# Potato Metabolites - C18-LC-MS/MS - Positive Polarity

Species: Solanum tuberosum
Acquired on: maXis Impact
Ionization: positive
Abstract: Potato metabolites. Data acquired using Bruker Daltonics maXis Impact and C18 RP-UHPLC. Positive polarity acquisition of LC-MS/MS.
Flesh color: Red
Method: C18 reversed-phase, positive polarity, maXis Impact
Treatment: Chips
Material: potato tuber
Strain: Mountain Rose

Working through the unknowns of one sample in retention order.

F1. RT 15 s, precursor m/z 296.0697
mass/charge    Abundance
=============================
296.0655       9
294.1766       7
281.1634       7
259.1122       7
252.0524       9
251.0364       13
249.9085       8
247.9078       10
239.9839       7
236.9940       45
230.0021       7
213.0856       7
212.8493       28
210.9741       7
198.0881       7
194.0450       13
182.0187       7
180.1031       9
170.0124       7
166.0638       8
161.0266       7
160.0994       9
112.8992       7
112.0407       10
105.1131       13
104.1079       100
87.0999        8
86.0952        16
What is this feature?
Fragments with one fitting formula: 86.0952 C5H12N+. Often a marker: 86.0952 (leucine or isoleucine immonium); isomers are possible. Formula: undetermined. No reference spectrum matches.

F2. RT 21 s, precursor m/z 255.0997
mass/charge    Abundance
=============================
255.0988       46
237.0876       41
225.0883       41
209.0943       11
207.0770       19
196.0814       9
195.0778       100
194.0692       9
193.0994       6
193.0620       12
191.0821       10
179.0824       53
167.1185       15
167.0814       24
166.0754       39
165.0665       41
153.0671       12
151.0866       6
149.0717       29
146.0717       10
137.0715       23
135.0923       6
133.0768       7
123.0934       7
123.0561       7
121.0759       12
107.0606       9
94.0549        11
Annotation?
The ion is C11H15N2O5+.
Peak formulas, by exact mass: 107.0606 C6H7N2+; 121.0759 C7H9N2+; 123.0561 C6H7N2O+; 133.0768 C8H9N2+; 137.0715 C7H9N2O+; 146.0717 C10H10O+•; 149.0717 C8H9N2O+; 151.0866 C8H11N2O+; 165.0665 C8H9N2O2+; 167.0814 C8H11N2O2+; 167.1185 C9H15N2O+; 179.0824 C9H11N2O2+; 191.0821 C10H11N2O2+; 193.0620 C9H9N2O3+; 207.0770 C10H11N2O3+; 225.0883 C10H13N2O4+; 237.0876 C11H13N2O4+; 255.0988 C11H15N2O5+ (precursor)

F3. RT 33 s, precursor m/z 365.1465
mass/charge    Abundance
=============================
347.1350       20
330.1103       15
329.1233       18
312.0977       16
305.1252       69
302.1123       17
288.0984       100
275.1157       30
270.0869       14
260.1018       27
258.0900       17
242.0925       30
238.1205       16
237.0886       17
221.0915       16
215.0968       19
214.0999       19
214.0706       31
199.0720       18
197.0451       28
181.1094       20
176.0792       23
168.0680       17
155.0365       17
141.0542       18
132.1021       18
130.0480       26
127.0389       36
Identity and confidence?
Tentative composition C16H21N4O6+.
Peak formulas, by exact mass: 127.0389 C6H7O3+; 132.1021 C6H14NO2+; 141.0542 C7H9O3+; 168.0680 C11H8N2+•; 199.0720 C8H11N2O4+; 214.0706 C9H12NO5+; 214.0999 C14H14O2+•; 215.0968 C4H15N4O6+; 221.0915 C11H13N2O3+; 242.0925 C13H12N3O2+; 260.1018 C13H14N3O3+; 270.0869 C14H12N3O3+; 288.0984 C14H14N3O4+; 302.1123 C15H16N3O4+; 305.1252 C14H17N4O4+; 312.0977 C16H14N3O4+; 329.1233 C16H17N4O4+; 330.1103 C16H16N3O5+; 347.1350 C16H19N4O5+
Candidates for C16H20N4O6 [M+H]+, with the chance of each: CC(=O)OCC1(CO)CCC(=O)N1c1ccc(C(=O)O)cc1NC(=N)N (in silico), p=0.11; something else, p=0.89

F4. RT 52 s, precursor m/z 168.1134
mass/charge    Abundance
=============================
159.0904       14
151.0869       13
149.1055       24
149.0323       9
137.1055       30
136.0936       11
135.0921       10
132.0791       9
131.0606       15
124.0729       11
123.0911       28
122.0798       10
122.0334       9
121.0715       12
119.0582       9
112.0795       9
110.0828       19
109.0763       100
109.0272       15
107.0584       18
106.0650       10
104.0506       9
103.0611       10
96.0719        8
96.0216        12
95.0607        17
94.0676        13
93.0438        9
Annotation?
Likely formula C8H13N3O ([M+H]+, ion C8H14N3O+).
Peak formulas, by exact mass: 93.0438 C5H5N2+; 95.0607 C5H7N2+; 104.0506 C7H6N+; 106.0650 C7H8N+; 109.0763 C6H9N2+; 123.0911 C7H11N2+; 151.0869 C8H11N2O+

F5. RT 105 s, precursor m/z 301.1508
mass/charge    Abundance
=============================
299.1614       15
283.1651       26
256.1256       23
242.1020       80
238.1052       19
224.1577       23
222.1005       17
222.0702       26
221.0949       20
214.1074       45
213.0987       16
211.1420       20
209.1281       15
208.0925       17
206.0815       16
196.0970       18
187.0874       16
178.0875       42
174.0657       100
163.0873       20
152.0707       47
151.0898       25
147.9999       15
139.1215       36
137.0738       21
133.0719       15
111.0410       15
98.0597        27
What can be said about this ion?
Tentative composition C12H21N4O5+. This ion alone may not settle the call.
Peak formulas, by exact mass: 98.0597 C5H8NO+; 152.0707 C8H10NO2+; 163.0873 C9H11N2O+; 174.0657 C9H8N3O+; 178.0875 C10H12NO2+; 187.0874 C11H11N2O+; 196.0970 C10H14NO3+; 206.0815 C11H12NO3+; 208.0925 C6H14N3O5+; 209.1281 C11H17N2O2+; 213.0987 C8H13N4O3+; 214.1074 C10H16NO4+; 222.1005 C11H14N2O3+•; 238.1052 C10H14N4O3+•; 242.1020 C11H16NO5+

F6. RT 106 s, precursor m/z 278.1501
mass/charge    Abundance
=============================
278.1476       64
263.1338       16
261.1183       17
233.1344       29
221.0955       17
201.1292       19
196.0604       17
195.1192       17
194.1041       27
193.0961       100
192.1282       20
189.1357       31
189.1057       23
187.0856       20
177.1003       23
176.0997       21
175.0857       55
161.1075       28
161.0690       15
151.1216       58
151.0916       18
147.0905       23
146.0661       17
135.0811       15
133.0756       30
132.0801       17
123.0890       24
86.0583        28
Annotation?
Tentative composition C14H20N3O3+.

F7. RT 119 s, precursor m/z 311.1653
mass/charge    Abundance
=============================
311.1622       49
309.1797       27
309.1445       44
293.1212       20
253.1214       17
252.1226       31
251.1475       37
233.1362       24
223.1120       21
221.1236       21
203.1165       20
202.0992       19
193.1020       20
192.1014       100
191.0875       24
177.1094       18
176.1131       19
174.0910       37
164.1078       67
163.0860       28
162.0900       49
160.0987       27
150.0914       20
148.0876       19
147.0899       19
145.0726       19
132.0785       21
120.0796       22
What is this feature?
Fragments with one fitting formula: 164.1078 C10H14NO+. Formula: undetermined. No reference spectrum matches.

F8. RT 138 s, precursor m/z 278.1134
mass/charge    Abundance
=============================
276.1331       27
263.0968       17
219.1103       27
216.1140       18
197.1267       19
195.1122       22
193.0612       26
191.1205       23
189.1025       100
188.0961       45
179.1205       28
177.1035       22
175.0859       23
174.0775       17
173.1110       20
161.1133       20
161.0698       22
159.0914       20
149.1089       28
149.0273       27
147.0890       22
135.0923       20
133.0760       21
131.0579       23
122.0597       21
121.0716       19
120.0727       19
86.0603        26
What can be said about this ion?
Tentative composition C13H16N3O4+.

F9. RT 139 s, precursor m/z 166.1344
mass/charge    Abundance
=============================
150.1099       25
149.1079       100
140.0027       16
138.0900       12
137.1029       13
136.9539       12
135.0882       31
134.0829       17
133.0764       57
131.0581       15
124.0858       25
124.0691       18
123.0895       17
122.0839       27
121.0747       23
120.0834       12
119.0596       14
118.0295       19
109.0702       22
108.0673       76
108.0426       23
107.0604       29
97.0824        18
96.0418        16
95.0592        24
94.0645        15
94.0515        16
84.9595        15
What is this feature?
Likely formula C9H15N3 ([M+H]+, ion C9H16N3+). Some main peaks are unassigned, so the spectrum may be mixed.

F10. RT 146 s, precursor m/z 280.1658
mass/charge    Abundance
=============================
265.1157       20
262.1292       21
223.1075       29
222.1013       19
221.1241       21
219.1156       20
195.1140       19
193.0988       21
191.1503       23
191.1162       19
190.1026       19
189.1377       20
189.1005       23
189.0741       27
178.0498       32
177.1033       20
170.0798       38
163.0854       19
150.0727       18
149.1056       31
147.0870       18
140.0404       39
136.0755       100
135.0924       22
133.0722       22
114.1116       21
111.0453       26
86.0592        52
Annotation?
Tentative composition C14H22N3O3+.

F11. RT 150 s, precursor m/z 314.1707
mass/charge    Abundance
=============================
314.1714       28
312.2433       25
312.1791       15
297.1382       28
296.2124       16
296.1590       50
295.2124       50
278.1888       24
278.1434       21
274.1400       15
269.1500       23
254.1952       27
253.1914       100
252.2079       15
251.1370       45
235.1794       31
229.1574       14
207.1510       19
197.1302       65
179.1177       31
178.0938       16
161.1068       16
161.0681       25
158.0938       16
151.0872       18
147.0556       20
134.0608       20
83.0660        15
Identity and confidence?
The ion is C14H24N3O5+. This ion alone may not settle the call.

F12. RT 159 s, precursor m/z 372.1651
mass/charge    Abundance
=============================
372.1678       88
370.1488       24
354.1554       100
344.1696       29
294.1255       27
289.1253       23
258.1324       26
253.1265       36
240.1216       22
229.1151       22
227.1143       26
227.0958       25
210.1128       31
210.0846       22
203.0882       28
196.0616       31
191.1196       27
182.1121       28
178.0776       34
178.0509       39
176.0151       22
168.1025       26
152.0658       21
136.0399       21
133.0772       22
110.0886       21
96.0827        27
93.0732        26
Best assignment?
Neutral losses: H2O to 354.1554, CO to 344.1696, C5H8O4 to 240.1216, C6H10O5 to 210.1128. Formula: undetermined. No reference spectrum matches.

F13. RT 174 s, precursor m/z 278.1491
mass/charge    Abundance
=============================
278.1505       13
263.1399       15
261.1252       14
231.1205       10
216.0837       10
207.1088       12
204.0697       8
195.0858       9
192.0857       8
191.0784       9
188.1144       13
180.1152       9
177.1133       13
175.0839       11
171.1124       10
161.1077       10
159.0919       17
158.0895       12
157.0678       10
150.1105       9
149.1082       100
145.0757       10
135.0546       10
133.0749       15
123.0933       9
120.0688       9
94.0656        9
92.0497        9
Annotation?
Ranked ion formulas (unconfirmed): C14H20N3O3+ (score 0.81, explains 60%). Top candidate: [M+H]+ of C14H19N3O3. If C14H20N3O3+: assigned ions: 261.1252 C14H17N2O3+, 171.1124 C8H15N2O2+, 161.1077 C10H13N2+, 159.0919 C10H11N2+, 149.1082 C9H13N2+, 145.0757 C9H9N2+, 135.0546 C7H7N2O+, 133.0749 C8H9N2+, 94.0656 C6H8N+, 92.0497 C6H6N+. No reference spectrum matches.

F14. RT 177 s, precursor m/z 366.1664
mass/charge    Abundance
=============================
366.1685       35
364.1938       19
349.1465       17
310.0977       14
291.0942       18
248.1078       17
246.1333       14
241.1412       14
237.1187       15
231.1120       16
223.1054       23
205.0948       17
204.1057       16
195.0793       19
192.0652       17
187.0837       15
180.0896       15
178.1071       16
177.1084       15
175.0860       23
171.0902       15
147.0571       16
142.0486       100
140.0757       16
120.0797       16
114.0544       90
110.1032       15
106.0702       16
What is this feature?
Fragments with one fitting formula: 114.0544 C5H8NO2+. Formula: undetermined. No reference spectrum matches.

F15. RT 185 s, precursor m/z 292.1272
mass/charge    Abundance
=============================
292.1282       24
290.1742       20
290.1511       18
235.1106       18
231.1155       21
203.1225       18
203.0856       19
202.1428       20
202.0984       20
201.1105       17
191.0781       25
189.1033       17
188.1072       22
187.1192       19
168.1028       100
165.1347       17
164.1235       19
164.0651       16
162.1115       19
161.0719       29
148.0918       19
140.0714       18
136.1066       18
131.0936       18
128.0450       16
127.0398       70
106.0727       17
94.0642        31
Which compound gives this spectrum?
Tentative composition C12H19N3NaO4+. This ion alone may not settle the call.

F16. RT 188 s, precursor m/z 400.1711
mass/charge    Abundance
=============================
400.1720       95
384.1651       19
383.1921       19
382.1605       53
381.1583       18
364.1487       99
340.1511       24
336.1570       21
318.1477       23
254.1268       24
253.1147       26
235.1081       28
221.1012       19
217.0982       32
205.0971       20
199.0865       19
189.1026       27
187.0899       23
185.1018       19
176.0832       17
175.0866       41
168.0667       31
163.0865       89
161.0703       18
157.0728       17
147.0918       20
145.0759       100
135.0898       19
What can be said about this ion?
Neutral losses: H2O to 382.1605, 2 H2O to 364.1487, C2H4O2 to 340.1511, CH2O2 + H2O to 336.1570. Ranked ion formulas (unconfirmed): C17H26N3O8+ (score 0.61, explains 88%); C21H26N3O3S+ (score 0.10, explains 96%). Top candidate: [M+H]+ of C17H25N3O8. If C17H26N3O8+: peaks explained: 382.1605 C17H24N3O7+, 364.1487 C17H22N3O6+, 340.1511 C15H22N3O6+, 336.1570 C16H22N3O5+, 235.1081 C12H15N2O3+, 221.1012 C9H17O6+, 217.0982 C12H13N2O2+, 205.0971 C11H13N2O2+, 199.0865 C12H11N2O+, 189.1026 C11H13N2O+, 175.0866 C10H11N2O+, 168.0667 C8H10NO3+, 163.0865 C9H11N2O+, 161.0703 C9H9N2O+, 145.0759 C9H9N2+. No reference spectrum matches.

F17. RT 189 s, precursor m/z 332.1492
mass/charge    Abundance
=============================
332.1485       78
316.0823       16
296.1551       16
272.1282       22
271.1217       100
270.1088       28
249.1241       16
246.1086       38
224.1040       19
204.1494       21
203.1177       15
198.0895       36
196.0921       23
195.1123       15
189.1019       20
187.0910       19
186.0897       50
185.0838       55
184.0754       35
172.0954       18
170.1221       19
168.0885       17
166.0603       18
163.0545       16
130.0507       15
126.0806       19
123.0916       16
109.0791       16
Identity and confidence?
Neutral losses: C2H4O2 to 272.1282, C6H10O4 to 186.0897. Fragments with one fitting formula: 123.0916 C7H11N2+. Formula: undetermined. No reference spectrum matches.

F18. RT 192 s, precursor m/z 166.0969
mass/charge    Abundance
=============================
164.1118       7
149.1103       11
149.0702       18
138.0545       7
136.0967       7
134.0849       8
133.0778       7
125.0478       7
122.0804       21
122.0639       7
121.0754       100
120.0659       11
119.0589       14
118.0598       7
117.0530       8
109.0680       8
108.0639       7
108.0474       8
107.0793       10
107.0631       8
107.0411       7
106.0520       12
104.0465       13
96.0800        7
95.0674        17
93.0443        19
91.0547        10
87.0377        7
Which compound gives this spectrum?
Likely formula C8H11N3O ([M+H]+, ion C8H12N3O+).
Peak formulas, by exact mass: 91.0547 C7H7+; 93.0443 C5H5N2+; 96.0800 C6H10N+; 106.0520 C6H6N2+•; 121.0754 C7H9N2+; 149.0702 C8H9N2O+

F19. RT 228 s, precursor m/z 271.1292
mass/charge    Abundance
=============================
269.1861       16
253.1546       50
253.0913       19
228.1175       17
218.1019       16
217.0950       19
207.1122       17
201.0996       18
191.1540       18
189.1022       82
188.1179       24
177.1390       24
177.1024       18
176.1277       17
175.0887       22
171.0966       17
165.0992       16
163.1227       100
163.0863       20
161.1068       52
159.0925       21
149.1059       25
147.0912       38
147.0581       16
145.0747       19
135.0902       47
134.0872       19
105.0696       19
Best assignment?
Likely formula C12H18N2O5 ([M+H]+, ion C12H19N2O5+). A better scan would help confirm this.
Peak formulas, by exact mass: 105.0696 C8H9+; 145.0747 C9H9N2+; 159.0925 C10H11N2+; 161.1068 C10H13N2+; 163.0863 C9H11N2O+; 163.1227 C10H15N2+; 177.1024 C10H13N2O+; 189.1022 C11H13N2O+; 207.1122 C11H15N2O2+; 218.1019 C9H16NO5+
